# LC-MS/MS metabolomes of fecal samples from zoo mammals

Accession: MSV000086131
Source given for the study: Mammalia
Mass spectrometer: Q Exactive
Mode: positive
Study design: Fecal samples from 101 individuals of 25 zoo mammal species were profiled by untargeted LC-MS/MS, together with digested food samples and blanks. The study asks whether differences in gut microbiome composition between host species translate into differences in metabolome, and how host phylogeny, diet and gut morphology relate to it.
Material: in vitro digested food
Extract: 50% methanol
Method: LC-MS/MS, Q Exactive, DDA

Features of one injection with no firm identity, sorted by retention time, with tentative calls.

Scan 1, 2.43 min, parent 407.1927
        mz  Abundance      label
   70.0652         25   C4H8N+
   72.0810          2
   83.0604          5  C4H7N2+
   84.0444          5  C4H6NO+
   86.0965          6  C5H12N+
  101.0709          9 C4H9N2O+
  116.0706        100 C5H10NO2+
  129.0657          5 C5H9N2O2+
  136.0758         32 C8H10NO+
  169.0973          4 C8H13N2O2+
  202.0862         12 C12H12NO2+
  219.1127         12 C12H15N2O2+
  244.1291          2
  246.1237         67 C13H16N3O2+
  247.1074         72 C13H15N2O3+
  248.1108          5
  264.1342         45 C13H18N3O3+
  265.1373          2
  274.1185         20 C14H16N3O3+
  279.1342          5 C14H19N2O4+
  292.1287          4 C14H18N3O4+
  389.1822          3
ID: [M+H]+ of C19H26N4O6; probably Gln-Tyr-Pro, NC(=O)CCC(N)C(=O)NC(Cc1ccc(O)cc1)C(=O)N1CCCC1C(=O)O or a near isomer. Likely class: Carboxylic acids and derivatives.
Possible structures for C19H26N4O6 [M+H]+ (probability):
- Gln-Tyr-Pro, NC(=O)CCC(N)C(=O)NC(Cc1ccc(O)cc1)C(=O)N1CCCC1C(=O)O 0.76
- other 0.24

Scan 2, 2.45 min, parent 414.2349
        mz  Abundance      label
   70.0653         48   C4H8N+
   84.0808         16  C5H10N+
   86.0601         13  C4H8NO+
   86.0965         14  C5H12N+
  101.1074          6 C5H13N2+
  115.0867          3
  116.0704          4
  127.0867          9 C6H11N2O+
  129.1022         27 C6H13N2O+
  130.0866          3
  143.0816          8 C6H11N2O2+
  147.0762          3
  147.1128         18 C6H15N2O2+
  155.0817         13 C7H11N2O2+
  171.0764         30 C7H11N2O3+
  173.0923          5 C7H13N2O3+
  226.1549         35 C11H20N3O2+
  244.1300          7 C10H18N3O4+
  244.1656        100 C11H22N3O3+
  245.1686          5
  268.1291          3
  283.1761          6 C13H23N4O3+
  286.1397          7 C12H20N3O5+
  301.1531          3
  301.1867         52 C13H25N4O4+
  302.1902          3
  396.2249          4
  414.2342         83 C18H32N5O6+ precursor
ID: [M+H]+ of C18H31N5O6; probably NCCCCC(NC(=O)C1CCCN1C(=O)CNC(=O)C1CC(O)CN1)C(=O)O or a near isomer. Likely class: Polypeptides.
Possible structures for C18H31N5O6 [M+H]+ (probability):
- NCCCCC(NC(=O)C1CCCN1C(=O)CNC(=O)C1CC(O)CN1)C(=O)O 0.73
- other 0.27

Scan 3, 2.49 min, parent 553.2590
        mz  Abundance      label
   70.0652          9   C4H8N+
   86.0601          6  C4H8NO+
  110.0710          2
  171.0755          2
  295.1007          4
  311.1326          7
  339.1273          8 C12H20N4NaO6+
  357.1375          8
  380.1542          3
  410.1641         24 C15H25N5NaO7+
  424.1815          5
  436.1782          2
  454.1905         81 C17H29N5NaO8+ (C5H9NO lost)
  455.1924          5
  479.2203          2
  509.2327         19 C20H34N6NaO8+ (C2H4O lost)
  510.2360          2
  523.2499          5 C21H36N6NaO8+ (CH2O lost)
  553.2591        100 C22H38N6NaO9+ precursor
ID: C22H38N6NaO9+; most likely C22H38N6O9 as [M+Na]+. No structure assigned.

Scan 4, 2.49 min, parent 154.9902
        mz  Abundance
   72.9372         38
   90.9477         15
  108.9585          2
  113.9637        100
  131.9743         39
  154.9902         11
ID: Reads as inorganic or metal-containing ion.

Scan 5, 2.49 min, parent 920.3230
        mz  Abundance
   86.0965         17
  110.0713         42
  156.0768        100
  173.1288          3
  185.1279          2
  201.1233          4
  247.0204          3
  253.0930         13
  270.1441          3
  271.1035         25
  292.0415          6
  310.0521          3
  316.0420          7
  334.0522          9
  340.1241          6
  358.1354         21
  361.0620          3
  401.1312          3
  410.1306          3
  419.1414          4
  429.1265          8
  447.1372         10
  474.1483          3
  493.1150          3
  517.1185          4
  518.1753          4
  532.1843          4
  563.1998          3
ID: By mass alone: 156.0768 C6H10N3O2+, 110.0713 C5H8N3+, 86.0965 C5H12N+. Commonly read as 110.0713 (histidine immonium), 86.0965 (leucine or isoleucine immonium), though other structures fit. Formula: undetermined. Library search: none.

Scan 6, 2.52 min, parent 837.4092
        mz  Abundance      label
   70.0653         44   C4H8N+
   72.0808          5  C4H10N+
   86.0601          5  C4H8NO+
  127.0866         26 C6H11N2O+
  155.0815         38 C7H11N2O2+
  169.1332         10 C9H17N2O+
  189.0869         30 C7H13N2O4+
  212.1032          7 C9H14N3O3+
  224.1022          8 C10H14N3O3+
  236.1390          5 C12H18N3O2+
  242.1136         10 C10H16N3O4+
  254.1492          7 C12H20N3O3+
  281.1246          9 C12H17N4O4+
  283.1762          7 C13H23N4O3+
  286.1395        100 C12H20N3O5+
  299.1349         10 C12H19N4O5+
  311.1704         11
  339.1671          7
  343.1613         14 C14H23N4O6+
  378.1774         11
  396.1883          7
  410.2032          5
  477.2478          9
  524.2823          9
  527.2452         17
  534.2661          5
  552.2722          6
  584.2672         14 C24H38N7O10+
ID: C36H57N10O13+; most likely C36H56N10O13 as [M+H]+. No structure assigned.

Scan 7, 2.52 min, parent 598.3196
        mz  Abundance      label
   70.0653         53   C4H8N+
   86.0601         14  C4H8NO+
   86.0964         62  C5H12N+
  127.0866         67 C6H11N2O+
  147.0763          4 C5H11N2O3+
  155.0815         85 C7H11N2O2+
  156.0858          3
  157.1339          5 C8H17N2O+
  171.0764          8 C7H11N2O3+
  183.1493         10 C10H19N2O+
  185.1286          6 C9H17N2O2+
  189.0869          6 C7H13N2O4+
  211.1078          5 C10H15N2O3+
  226.1185         12 C10H16N3O3+
  240.1700          3
  242.1498         16 C11H20N3O3+
  254.1135          4 C11H16N3O4+
  260.1240         77 C10H18N3O5+
  261.1267          4
  268.1291         12 C12H18N3O4+
  268.1651          5 C13H22N3O3+
  311.2071          4
  325.1507          6 C14H21N4O5+
  339.2030          3
  357.1767        100 C15H25N4O6+
  358.1797          8
  396.1873          4
  414.1979         18 C17H28N5O7+
ID: C26H44N7O9+; most likely C26H43N7O9 as [M+H]+. No structure assigned. Likely class: Polypeptides.

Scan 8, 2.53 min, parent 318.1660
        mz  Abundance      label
   70.0652          2
   72.0809          3
   84.0444         12  C4H6NO+
   86.0965         44  C5H12N+
   96.0442          5  C5H6NO+
  101.0710          2
  102.0550         23 C4H8NO2+
  113.0710          3
  124.0394         17 C6H6NO2+
  132.1019         34 C6H14NO2+
  141.0658         84 C6H9N2O2+
  142.0502          4 C6H8NO3+
  159.0765        100 C6H11N2O3+
  160.0797          3
  168.0773          4 C7H10N3O2+
  169.0607          2
  170.0446          3
  173.1285         21 C8H17N2O2+
  187.0714         26 C7H11N2O4+
  197.1284          6 C10H17N2O2+
  201.1232          2
  243.1340          9 C11H19N2O4+ (C2H5NO2 lost)
  283.1227          3
  299.1710          2
ID: [M+H]+ of C13H23N3O6; a weak lead is Gly-Glu-Leu, CC(C)CC(NC(=O)C(CCC(=O)O)NC(=O)CN)C(=O)O or something close to it. Likely class: Carboxylic acids and derivatives.
Possible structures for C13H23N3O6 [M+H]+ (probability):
- Gly-Glu-Leu, CC(C)CC(NC(=O)C(CCC(=O)O)NC(=O)CN)C(=O)O 0.33
- Gly-Glu-Ile, CCC(C)C(NC(=O)C(CCC(=O)O)NC(=O)CN)C(=O)O 0.09
- other 0.58
